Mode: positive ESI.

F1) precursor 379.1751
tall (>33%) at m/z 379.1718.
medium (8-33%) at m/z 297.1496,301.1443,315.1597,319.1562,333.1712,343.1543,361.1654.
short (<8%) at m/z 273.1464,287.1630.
The ion is C20H27O7+. A better scan would help confirm this. Observed at 338 s.

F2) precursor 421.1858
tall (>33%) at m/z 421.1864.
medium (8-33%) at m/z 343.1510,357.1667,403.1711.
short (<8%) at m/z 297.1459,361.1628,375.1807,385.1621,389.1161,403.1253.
The ion is C22H29O8+. A better scan would help confirm this. Observed at 338 s.

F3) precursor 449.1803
tall (>33%) at m/z 449.1773 [precursor].
medium (8-33%) at m/z 431.1642.
short (<8%) at m/z 325.1416 [C20H21O4+],343.1517 [C20H23O5+],367.1878,387.1772,389.1599,403.1707,405.1906,417.1516 [C22H25O8+ (loss of CH4O)].
The ion is C23H29O9+. Observed at 339 s.

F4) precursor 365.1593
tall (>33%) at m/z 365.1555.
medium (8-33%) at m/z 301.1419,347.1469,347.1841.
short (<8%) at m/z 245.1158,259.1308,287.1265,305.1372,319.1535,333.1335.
Precursor loses H2O to 347.1469, CH2O2 to 319.1535, C2H4O2 to 305.1372, CH2O2 + H2O to 301.1419. Formula: undetermined. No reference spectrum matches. Observed at 340 s.

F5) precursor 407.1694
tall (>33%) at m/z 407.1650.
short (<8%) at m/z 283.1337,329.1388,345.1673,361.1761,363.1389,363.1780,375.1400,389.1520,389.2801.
Precursor loses CO2 to 363.1780. Formula: undetermined. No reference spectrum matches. Observed at 345 s.

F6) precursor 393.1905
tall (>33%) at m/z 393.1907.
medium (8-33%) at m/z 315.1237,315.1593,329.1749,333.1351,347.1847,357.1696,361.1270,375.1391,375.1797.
Ion C21H29O7+, likely [M+H]+ of C21H28O7; structure open. Observed at 346 s.

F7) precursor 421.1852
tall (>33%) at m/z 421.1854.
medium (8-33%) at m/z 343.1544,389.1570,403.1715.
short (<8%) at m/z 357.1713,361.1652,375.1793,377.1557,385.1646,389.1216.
Ion C22H29O8+, likely [M+H]+ of C22H28O8; structure open. Observed at 349 s.

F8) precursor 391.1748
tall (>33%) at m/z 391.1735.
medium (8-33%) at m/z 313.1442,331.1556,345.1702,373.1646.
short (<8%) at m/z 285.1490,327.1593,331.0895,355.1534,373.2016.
Tentative composition C21H27O7+. This ion alone may not settle the call. Observed at 356 s.

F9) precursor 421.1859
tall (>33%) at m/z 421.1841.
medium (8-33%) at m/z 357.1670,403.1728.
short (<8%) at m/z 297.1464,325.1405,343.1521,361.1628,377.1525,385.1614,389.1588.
Ion C22H29O8+, likely [M+H]+ of C22H28O8; structure open. Observed at 358 s.

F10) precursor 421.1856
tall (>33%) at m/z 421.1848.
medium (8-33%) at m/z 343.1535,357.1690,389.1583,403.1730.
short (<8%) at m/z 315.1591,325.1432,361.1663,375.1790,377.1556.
Ion C22H29O8+, likely [M+H]+ of C22H28O8; structure open. Observed at 359 s.

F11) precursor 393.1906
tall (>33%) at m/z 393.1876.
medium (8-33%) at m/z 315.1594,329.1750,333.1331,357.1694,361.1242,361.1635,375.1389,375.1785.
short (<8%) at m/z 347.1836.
Ion C21H29O7+, likely [M+H]+ of C21H28O7; structure open. Observed at 359 s.

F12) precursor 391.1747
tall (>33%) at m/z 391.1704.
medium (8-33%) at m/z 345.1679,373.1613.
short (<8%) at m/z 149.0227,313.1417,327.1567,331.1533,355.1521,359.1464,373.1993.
Precursor loses CH4O to 359.1464, CH2O2 to 345.1679, C2H4O2 to 331.1533, CH2O2 + H2O to 327.1567. Formula: undetermined. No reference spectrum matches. Observed at 362 s.

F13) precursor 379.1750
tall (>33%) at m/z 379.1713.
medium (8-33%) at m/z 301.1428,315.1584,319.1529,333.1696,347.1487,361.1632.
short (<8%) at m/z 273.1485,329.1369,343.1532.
Precursor loses H2O to 361.1632, 2 H2O to 343.1532, C2H4O2 to 319.1529, CH2O2 + H2O to 315.1584. Formula: undetermined. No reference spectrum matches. Observed at 363 s.

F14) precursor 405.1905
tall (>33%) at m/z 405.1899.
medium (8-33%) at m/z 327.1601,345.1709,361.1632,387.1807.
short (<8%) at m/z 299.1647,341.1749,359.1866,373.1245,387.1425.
The ion is C22H29O7+. A better scan would help confirm this. Observed at 367 s.

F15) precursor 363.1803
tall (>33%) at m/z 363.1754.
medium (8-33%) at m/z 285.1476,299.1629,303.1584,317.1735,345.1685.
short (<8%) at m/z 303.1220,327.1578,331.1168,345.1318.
Precursor loses H2O to 345.1685, CH2O2 to 317.1735, C2H4O2 to 303.1584, CH2O2 + H2O to 299.1629. Formula: undetermined. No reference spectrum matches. Observed at 368 s.

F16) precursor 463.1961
tall (>33%) at m/z 463.1966 [precursor].
medium (8-33%) at m/z 445.1794.
short (<8%) at m/z 135.0800 [C9H11O+],145.1001 [C11H13+],203.0870,357.1691 [C21H25O5+],385.1633 [C22H25O6+ (loss of C2H6O3)],419.2087,421.0679,431.1690 [C23H27O8+ (loss of CH4O)].
The ion is C24H31O9+. Observed at 368 s.

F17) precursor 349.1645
tall (>33%) at m/z 349.1633 [precursor].
medium (8-33%) at m/z 243.1373 [C16H19O2+],271.1323 [C17H19O3+ (loss of C2H6O3)],285.1483 [C18H21O3+ (loss of CH2O2 + H2O)],289.1416 [C17H21O4+ (loss of C2H4O2)],303.1590,313.1798,331.1537 [C19H23O5+ (loss of H2O)],331.1899.
short (<8%) at m/z 313.1436.
Ion C19H25O6+, likely [M+H]+ of C19H24O6; structure open. Observed at 372 s.

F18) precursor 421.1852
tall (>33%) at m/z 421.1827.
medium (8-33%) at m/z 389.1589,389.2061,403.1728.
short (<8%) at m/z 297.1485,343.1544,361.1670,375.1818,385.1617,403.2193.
Ion C22H29O8+, likely [M+H]+ of C22H28O8; structure open. Observed at 372 s.

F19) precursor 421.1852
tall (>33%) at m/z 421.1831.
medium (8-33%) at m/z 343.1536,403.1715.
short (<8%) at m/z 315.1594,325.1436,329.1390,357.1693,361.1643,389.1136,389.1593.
Ion C22H29O8+, likely [M+H]+ of C22H28O8; structure open. Observed at 374 s.

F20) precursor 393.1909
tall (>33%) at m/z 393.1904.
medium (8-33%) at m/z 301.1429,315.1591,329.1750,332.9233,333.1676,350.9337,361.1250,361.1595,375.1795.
Tentative composition C21H29O7+. Observed at 375 s.

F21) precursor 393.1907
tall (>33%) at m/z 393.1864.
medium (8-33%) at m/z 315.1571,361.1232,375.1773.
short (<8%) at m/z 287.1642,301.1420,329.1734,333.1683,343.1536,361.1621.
Precursor loses CH4O to 361.1621, C2H4O2 to 333.1683, CH2O2 + H2O to 329.1734. Formula: undetermined. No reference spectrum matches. Observed at 377 s.

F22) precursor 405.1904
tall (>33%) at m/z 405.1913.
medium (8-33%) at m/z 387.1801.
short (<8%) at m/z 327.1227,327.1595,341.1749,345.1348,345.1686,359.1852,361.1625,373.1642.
Ion C22H29O7+, likely [M+H]+ of C22H28O7; structure open. Observed at 377 s.

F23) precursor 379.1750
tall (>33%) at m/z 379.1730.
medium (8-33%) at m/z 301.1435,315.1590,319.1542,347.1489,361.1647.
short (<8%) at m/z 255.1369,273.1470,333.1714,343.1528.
Ion C20H27O7+, likely [M+H]+ of C20H26O7; structure open. Observed at 378 s.

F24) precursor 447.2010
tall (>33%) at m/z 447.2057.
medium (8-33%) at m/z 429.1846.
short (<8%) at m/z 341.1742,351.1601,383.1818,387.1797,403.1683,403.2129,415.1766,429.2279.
The ion is C24H31O8+. Observed at 385 s.

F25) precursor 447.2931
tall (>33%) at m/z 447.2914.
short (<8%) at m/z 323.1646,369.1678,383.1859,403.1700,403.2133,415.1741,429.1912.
Tentative composition C21H44NaO8+. This ion alone may not settle the call. Observed at 389 s.

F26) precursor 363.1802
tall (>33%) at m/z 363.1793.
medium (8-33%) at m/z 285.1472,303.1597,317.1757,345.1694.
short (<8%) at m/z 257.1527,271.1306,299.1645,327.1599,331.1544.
Ion C20H27O6+, likely [M+H]+ of C20H26O6; structure open. Observed at 389 s.

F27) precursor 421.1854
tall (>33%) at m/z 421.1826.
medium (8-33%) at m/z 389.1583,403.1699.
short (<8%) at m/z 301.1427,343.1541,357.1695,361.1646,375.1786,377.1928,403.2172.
Ion C22H29O8+, likely [M+H]+ of C22H28O8; structure open. Observed at 389 s.

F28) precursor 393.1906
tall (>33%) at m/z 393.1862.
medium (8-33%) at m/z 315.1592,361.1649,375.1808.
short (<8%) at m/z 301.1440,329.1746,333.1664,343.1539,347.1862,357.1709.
Formula: undetermined. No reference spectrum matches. Observed at 391 s.

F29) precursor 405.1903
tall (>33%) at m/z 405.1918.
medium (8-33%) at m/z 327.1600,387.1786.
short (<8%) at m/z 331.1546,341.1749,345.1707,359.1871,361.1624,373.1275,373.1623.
Precursor loses H2O to 387.1786, CH4O to 373.1623. Formula: undetermined. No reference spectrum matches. Observed at 393 s.

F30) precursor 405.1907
tall (>33%) at m/z 405.1899 [precursor].
medium (8-33%) at m/z 345.1692 [C20H25O5+ (loss of C2H4O2)],387.1789 [C22H27O6+ (loss of H2O)].
short (<8%) at m/z 285.1465 [C18H21O3+],327.1586 [C20H23O4+ (loss of C2H6O3)],341.1743 [C21H25O4+ (loss of CH2O2 + H2O)],359.1855,361.1616,373.1284,373.1609.
Ion C22H29O7+, likely [M+H]+ of C22H28O7; structure open. Observed at 395 s.
Possible structures for C22H28O7 [M+H]+ (probability): COC1=CC(C)C2CC3OC(=O)C(O)C4C(C)=C(OC)C(=O)C(C2(C)C1=O)C34C 4%; COC1=CC(C)C2CC3OC(=O)CC4(O)C(C)=C(OC)C(=O)C(C2(C)C1=O)C34C 4%; COC1=CC(C)C2CC3OC(=O)CC4C(CO)=C(OC)C(=O)C(C2(C)C1=O)C34C 4%; other 88%

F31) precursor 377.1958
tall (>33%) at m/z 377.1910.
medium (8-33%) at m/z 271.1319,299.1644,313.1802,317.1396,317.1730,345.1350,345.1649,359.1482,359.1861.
Precursor loses C2H4O2 to 317.1730. Formula: undetermined. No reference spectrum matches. Observed at 397 s.

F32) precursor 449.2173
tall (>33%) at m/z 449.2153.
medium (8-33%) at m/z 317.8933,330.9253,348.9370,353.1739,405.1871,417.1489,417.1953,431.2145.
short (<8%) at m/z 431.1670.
Tentative composition C24H33O8+. Observed at 397 s.

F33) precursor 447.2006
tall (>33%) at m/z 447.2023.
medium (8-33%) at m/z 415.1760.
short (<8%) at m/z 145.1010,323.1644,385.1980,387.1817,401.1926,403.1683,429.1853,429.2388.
Tentative composition C24H31O8+. A better scan would help confirm this. Observed at 402 s.

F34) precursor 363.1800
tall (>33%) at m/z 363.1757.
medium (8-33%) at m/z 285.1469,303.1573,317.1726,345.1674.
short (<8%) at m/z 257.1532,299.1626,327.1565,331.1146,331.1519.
Precursor loses H2O to 345.1674, CH2O2 to 317.1726, C2H4O2 to 303.1573, CH2O2 + H2O to 299.1626. Formula: undetermined. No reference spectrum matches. Observed at 403 s.

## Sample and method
Source given for the study: environmental samples
Instrument: LTQ Orbitrap Elite
Method: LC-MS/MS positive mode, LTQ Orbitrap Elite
Material: seawater or river water
Latitude and longitude as deposited: 32.87 N, 117.26 W
Setting: pier ocean water
Extract: PPL solid-phase extraction
Dataset: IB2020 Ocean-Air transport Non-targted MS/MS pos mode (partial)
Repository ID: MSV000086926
